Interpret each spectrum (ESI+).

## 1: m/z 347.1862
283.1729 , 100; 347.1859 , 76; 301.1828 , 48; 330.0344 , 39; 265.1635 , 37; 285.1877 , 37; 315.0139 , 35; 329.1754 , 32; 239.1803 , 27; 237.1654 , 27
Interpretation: Composition C20H27O5+; not identified further. This scan alone may not settle the call. It comes off at 285 s.

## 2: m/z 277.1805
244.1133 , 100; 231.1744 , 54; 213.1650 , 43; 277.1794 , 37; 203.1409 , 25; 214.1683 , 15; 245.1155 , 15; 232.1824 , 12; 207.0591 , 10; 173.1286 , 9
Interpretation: Composition C17H25O3+; not identified further. This scan alone may not settle the call. Much of the strong signal is not assigned to this ion. It comes off at 288 s.

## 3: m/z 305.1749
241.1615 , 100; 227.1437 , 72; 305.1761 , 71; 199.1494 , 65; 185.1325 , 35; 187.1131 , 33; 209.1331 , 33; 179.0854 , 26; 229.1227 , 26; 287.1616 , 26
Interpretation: Tentative composition C18H25O4+. It comes off at 288 s.

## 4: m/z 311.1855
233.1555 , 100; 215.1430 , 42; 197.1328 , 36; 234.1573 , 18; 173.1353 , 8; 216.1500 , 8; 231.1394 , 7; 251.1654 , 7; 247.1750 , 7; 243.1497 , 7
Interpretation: Ion C17H27O5+, likely [M+H]+ of C17H26O5; structure open. It comes off at 289 s.

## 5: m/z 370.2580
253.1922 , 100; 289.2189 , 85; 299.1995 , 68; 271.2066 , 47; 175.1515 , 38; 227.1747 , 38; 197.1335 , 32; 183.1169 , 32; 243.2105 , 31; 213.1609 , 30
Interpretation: Tentative composition C20H36NO5+. Much of the strong signal is not assigned to this ion. It comes off at 289 s.

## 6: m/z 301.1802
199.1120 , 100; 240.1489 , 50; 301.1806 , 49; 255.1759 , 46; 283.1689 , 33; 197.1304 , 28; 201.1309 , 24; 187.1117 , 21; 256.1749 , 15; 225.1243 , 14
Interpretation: Composition C19H25O3+; not identified further. It comes off at 291 s.

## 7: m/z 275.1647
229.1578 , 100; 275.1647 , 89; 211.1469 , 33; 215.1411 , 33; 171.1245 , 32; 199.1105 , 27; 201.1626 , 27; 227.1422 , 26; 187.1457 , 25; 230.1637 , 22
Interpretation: Tentative composition C17H23O3+. It comes off at 291 s.

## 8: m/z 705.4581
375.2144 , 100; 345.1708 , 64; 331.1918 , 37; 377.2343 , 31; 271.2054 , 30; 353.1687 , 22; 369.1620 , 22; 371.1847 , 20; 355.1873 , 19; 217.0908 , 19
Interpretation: Composition C40H65O10+; not identified further. This scan alone may not settle the call. It comes off at 291 s.

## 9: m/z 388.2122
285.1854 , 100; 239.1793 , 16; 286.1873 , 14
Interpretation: Tentative composition C22H30NO5+. Confidence 0.78. It comes off at 293 s.
Peaks:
- 239.1793 = C18H23+
- 285.1854 = C19H25O2+

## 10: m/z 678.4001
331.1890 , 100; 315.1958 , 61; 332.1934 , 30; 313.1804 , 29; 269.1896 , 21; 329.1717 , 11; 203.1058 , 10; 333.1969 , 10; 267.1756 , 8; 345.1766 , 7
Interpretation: Tentative composition C40H56NO8+. This ion alone may not settle the call. Confidence 0.67. It comes off at 293 s.
Peaks:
- 203.1058 = C13H15O2+
- 269.1896 = C19H25O+
- 313.1804 = C20H25O3+
- 315.1958 = C20H27O3+
- 331.1890 = C20H27O4+

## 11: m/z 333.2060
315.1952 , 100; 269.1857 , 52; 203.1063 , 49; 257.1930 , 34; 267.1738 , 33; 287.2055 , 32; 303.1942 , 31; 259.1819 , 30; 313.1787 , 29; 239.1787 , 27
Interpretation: Tentatively Marrubiin, CC1CC2OC(=O)C3(C)CCCC(C)(C23)C1(O)CCc1ccoc1 (C20H28O4, [M+H]+). Much of the strong signal is not assigned to this ion. It comes off at 296 s.

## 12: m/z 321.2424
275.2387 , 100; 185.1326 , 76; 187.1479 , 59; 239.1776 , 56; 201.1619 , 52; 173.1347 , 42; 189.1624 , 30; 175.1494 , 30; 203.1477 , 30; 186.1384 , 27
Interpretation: Tentative composition C20H33O3+. Much of the strong signal is not assigned to this ion. It comes off at 297 s.

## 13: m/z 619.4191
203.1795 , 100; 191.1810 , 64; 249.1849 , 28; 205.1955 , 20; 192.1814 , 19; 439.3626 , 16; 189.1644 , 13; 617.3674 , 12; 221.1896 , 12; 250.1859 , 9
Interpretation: Ion C36H59O8+, likely [M+H]+ of C36H58O8; structure open. Class: Prenol lipids. Confidence 0.82. It comes off at 301 s.
Peaks:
- 189.1644 = C14H21+
- 203.1795 = C15H23+
- 205.1955 = C15H25+
- 221.1896 = C15H25O+
- 249.1849 = C16H25O2+
Structure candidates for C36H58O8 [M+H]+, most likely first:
- Vitalboside A, CC1(C)CCC2(C(=O)O)CCC3(C)C(=CCC4C5(C)CCC(OC6OC(CO)C(O)C(O)C6O)C(C)(C)C5CCC43C)C2C1, p=0.20
- CC1(C)CCC2(C(=O)OC3OC(CO)C(O)C(O)C3O)CCC3(C)C(=CCC4C5(C)CCC(O)C(C)(C)C5CCC43C)C2C1, p=0.06
- something else, p=0.74

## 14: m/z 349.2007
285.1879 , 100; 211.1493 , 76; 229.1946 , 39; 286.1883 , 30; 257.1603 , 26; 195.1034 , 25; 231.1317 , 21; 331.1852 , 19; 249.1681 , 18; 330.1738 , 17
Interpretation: Ion C20H29O5+, likely [M+H]+ of C20H28O5; structure open. Much of the strong signal is not assigned to this ion. It comes off at 305 s.

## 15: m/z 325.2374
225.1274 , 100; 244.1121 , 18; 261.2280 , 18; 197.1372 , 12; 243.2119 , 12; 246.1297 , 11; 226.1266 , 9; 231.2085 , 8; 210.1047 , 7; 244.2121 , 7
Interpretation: Tentative composition C19H33O4+. This scan alone may not settle the call. Much of the strong signal is not assigned to this ion. It comes off at 305 s.

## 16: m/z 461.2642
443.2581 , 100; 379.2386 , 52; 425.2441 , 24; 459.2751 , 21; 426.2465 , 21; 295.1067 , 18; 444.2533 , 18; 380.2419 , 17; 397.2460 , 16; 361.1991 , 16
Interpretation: Tentative composition C25H37N2O6+. It comes off at 309 s.

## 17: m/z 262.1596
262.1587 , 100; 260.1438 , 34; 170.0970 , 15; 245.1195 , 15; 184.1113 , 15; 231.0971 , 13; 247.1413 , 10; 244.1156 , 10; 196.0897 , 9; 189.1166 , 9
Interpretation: Tentative composition C19H20N+. This scan alone may not settle the call. It comes off at 310 s.

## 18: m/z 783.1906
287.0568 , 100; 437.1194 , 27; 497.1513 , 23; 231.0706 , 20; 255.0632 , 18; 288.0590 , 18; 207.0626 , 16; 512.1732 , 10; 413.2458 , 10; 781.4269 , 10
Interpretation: Tentative composition C41H35O16+. This ion alone may not settle the call. It comes off at 311 s.

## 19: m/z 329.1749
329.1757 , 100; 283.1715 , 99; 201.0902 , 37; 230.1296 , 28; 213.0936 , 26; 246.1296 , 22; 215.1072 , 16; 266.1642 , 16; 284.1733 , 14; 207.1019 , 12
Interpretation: Ion C20H25O4+, likely [M+H]+ of C20H24O4; structure open. It comes off at 315 s.

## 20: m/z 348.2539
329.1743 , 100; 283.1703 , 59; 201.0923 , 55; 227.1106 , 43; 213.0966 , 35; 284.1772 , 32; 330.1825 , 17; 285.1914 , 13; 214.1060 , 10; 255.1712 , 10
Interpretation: Tentative composition C21H34NO3+. This scan alone may not settle the call. Much of the strong signal is not assigned to this ion. It comes off at 315 s.

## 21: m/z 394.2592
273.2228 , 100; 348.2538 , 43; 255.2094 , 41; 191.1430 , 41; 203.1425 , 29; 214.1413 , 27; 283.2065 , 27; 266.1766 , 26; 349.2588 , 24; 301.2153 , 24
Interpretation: Ion C22H36NO5+, likely [M+H]+ of C22H35NO5; structure open. It comes off at 316 s.

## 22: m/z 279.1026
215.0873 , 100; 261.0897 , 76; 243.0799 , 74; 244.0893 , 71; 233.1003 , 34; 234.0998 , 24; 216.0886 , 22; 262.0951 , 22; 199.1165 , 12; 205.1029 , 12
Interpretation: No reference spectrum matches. No formula scored well. Neutral losses: CH2O2 + H2O to 215.0873, C2H2O3 to 205.1029. It comes off at 318 s.

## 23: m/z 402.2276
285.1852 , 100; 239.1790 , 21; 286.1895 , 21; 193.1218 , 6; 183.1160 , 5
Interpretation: Tentative composition C23H32NO5+. This scan alone may not settle the call. Confidence 0.77. It comes off at 319 s.
Peaks:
- 183.1160 = C14H15+
- 193.1218 = C12H17O2+
- 239.1790 = C18H23+
- 285.1852 = C19H25O2+

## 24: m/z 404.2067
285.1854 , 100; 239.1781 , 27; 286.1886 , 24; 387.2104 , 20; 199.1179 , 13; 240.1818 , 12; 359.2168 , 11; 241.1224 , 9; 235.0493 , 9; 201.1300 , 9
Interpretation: Tentative composition C22H30NO6+. This scan alone may not settle the call. Confidence 0.83. It comes off at 320 s.
Peaks:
- 239.1781 = C18H23+
- 241.1224 = C16H17O2+
- 285.1854 = C19H25O2+

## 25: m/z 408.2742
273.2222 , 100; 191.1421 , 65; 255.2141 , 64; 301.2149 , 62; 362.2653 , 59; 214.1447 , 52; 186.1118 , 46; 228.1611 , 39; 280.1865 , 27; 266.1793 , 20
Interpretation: Composition C23H38NO5+; not identified further. It comes off at 326 s.

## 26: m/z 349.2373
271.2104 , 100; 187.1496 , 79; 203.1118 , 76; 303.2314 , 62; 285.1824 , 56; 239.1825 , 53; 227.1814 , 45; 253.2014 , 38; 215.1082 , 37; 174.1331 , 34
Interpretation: Tentative composition C21H33O4+. Much of the strong signal is not assigned to this ion. It comes off at 326 s.

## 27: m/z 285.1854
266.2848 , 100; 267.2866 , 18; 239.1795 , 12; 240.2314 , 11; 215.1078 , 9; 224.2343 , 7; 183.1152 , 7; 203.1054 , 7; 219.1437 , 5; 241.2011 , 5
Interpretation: Tentative composition C19H25O2+. This scan alone may not settle the call. Much of the strong signal is not assigned to this ion. It comes off at 327 s.

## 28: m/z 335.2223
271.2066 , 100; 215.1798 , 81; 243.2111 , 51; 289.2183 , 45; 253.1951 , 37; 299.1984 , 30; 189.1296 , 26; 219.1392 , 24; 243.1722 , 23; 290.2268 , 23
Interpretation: Ion C20H31O4+, likely [M+H]+ of C20H30O4; structure open. This scan alone may not settle the call. Confidence 0.85. It comes off at 330 s.
Peaks:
- 215.1798 = C16H23+
- 243.2111 = C18H27+
- 253.1951 = C19H25+
- 271.2066 = C19H27O+

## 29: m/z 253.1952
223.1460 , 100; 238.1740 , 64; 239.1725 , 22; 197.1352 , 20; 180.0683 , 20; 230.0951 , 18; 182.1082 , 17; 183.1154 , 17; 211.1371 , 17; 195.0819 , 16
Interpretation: Tentative composition C19H25+. Possibly formed in the source. Much of the strong signal is not assigned to this ion. It comes off at 332 s.

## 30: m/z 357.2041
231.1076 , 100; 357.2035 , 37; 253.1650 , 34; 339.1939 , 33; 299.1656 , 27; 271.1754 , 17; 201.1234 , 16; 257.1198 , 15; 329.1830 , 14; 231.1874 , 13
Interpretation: Tentative composition C20H30NaO4+. This ion alone may not settle the call. Much of the strong signal is not assigned to this ion. It comes off at 332 s.

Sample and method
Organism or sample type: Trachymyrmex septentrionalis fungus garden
Instrument: maXis
Study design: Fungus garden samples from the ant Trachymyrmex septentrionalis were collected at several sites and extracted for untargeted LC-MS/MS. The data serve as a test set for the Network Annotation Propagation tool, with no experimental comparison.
Sample metadata: material: fungus garden; method: C18 reversed phase, ESI, maXis Q-TOF; extract: dichloromethane/methanol
Project: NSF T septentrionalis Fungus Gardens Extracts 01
